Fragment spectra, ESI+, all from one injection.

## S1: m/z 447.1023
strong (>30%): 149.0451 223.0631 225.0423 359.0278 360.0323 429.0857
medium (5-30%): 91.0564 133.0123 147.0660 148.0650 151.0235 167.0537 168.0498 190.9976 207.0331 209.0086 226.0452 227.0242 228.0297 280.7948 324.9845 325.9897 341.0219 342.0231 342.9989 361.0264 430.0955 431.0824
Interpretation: Reads as siloxane background ion. Eluted at 9.5 min.

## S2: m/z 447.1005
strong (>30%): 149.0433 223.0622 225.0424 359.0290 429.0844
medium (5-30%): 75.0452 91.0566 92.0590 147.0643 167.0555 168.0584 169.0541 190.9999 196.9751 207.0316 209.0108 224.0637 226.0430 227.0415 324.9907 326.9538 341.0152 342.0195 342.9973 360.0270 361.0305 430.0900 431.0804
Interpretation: Reads as siloxane background ion. Eluted at 9.5 min.

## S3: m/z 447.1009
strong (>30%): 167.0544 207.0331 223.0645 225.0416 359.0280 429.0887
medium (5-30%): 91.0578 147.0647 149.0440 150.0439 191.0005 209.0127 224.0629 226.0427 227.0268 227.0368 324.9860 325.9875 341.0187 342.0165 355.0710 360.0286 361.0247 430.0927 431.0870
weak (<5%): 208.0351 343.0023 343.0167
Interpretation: Reads as siloxane background ion. Eluted at 9.5 min.

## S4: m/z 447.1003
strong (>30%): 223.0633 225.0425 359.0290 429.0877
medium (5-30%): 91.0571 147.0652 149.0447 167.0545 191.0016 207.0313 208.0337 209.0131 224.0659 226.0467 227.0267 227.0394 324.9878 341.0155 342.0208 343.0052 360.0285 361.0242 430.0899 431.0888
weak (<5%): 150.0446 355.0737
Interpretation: Reads as siloxane background ion. Eluted at 9.5 min.

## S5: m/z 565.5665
strong (>30%): 282.2796 [C18H36NO+] 299.3062 [C18H39N2O+] 310.3095 [C20H40NO+] 565.5682 [precursor]
medium (5-30%): 281.2936 [C18H37N2+] 283.2856 309.3285 311.3125 327.3345 [C20H43N2O+] 328.3419
Interpretation: [M+H]+ of C36H72N2O2; probably N-[2-(hexadecanoylamino)ethyl]octadecanamide, CCCCCCCCCCCCCCCCCC(=O)NCCNC(=O)CCCCCCCCCCCCCCC or a near isomer. Eluted at 9.6 min.
Ranked candidates for C36H72N2O2 [M+H]+: N-[2-(hexadecanoylamino)ethyl]octadecanamide, CCCCCCCCCCCCCCCCCC(=O)NCCNC(=O)CCCCCCCCCCCCCCC 73%; none of these 27%

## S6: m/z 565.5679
strong (>30%): 282.2781 [C18H36NO+] 299.3030 [C18H39N2O+] 310.3098 [C20H40NO+] 565.5690 [precursor]
medium (5-30%): 281.2954 [C18H37N2+] 283.2833 300.3064 309.3246 [C20H41N2+] 311.3115 327.3349 [C20H43N2O+]
weak (<5%): 328.3427
Interpretation: [M+H]+ of C36H72N2O2; probably N-[2-(hexadecanoylamino)ethyl]octadecanamide, CCCCCCCCCCCCCCCCCC(=O)NCCNC(=O)CCCCCCCCCCCCCCC or a near isomer. Eluted at 9.6 min.
Ranked candidates for C36H72N2O2 [M+H]+: N-[2-(hexadecanoylamino)ethyl]octadecanamide, CCCCCCCCCCCCCCCCCC(=O)NCCNC(=O)CCCCCCCCCCCCCCC 73%; none of these 27%

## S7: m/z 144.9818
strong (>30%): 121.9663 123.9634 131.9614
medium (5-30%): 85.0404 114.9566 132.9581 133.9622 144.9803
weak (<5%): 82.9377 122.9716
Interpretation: Reads as inorganic or metal-containing ion. Eluted at 9.6 min.

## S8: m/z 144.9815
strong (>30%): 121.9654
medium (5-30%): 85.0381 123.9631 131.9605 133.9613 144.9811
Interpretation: Reads as inorganic or metal-containing ion. Eluted at 9.7 min.

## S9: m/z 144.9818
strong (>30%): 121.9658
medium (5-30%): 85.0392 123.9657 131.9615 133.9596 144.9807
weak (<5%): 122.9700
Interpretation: Reads as inorganic or metal-containing ion. Eluted at 9.7 min.

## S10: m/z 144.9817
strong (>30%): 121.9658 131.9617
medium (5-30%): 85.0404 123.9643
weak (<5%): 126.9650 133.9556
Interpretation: Reads as inorganic or metal-containing ion. Eluted at 9.7 min.

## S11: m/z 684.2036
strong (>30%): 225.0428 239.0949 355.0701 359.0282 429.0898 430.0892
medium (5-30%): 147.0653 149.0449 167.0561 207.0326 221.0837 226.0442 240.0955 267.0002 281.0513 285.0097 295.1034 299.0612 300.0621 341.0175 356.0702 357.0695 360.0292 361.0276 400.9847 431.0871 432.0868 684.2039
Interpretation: Reads as siloxane background ion. A better scan would help confirm this. Eluted at 9.8 min.

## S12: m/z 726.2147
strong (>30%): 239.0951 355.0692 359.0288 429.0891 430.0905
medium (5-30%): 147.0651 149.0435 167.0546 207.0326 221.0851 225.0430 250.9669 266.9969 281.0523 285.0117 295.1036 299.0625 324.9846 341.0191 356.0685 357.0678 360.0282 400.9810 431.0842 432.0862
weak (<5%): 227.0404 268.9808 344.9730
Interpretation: Reads as siloxane background ion. Eluted at 9.8 min.

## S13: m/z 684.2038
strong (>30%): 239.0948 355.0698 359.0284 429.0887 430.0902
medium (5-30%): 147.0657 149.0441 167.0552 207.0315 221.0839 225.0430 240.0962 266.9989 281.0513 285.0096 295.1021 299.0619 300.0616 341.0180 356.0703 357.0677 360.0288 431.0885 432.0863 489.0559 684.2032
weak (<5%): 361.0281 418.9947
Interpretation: Reads as siloxane background ion. A better scan would help confirm this. Eluted at 9.8 min.

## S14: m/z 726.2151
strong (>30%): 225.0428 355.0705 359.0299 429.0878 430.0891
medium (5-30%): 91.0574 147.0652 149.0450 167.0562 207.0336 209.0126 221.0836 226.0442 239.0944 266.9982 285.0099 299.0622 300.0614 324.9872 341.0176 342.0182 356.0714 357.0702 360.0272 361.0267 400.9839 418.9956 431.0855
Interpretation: Reads as siloxane background ion. Eluted at 9.8 min.

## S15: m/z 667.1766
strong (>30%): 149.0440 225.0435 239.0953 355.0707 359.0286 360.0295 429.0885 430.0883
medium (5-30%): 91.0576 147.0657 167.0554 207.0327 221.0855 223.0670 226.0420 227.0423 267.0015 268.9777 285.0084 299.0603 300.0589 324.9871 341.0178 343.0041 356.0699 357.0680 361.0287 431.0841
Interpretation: Reads as siloxane background ion. A better scan would help confirm this. Eluted at 9.8 min.

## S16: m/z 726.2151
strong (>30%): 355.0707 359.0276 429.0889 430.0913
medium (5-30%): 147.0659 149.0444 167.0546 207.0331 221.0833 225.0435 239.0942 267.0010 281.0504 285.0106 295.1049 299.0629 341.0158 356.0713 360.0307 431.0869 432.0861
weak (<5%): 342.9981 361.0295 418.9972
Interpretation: Reads as siloxane background ion. Eluted at 9.9 min.

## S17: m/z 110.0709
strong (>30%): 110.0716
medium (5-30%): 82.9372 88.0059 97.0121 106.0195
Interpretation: Tentative composition C5H8N3+. A better scan would help confirm this. Eluted at 9.9 min.

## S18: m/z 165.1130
strong (>30%): 124.0854 [C6H10N3+ (C2H3N lost)] 165.1141 [precursor]
medium (5-30%): 79.0517 83.0607 [C4H7N2+ (C4H6N2 lost)] 86.0360 109.0743 121.0727 123.0908 [C7H11N2+ (CH2N2 lost)] 125.0708 125.1068 [C7H13N2+ (CN2 lost)] 132.0761 145.9508 147.0925 148.0845 149.0775
Interpretation: Ion formula C8H13N4+; adduct and structure open. A better scan would help confirm this. Eluted at 9.9 min.

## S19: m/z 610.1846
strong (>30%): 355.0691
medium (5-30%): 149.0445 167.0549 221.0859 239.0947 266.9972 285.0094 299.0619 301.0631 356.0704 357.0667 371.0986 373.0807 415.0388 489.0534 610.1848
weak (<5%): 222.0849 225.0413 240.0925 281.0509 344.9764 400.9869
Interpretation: Reads as siloxane background ion. Eluted at 9.9 min.

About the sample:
MS platform: maXis
Method: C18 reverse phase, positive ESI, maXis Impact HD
Run type: blank
Dataset: HMP cultures full set
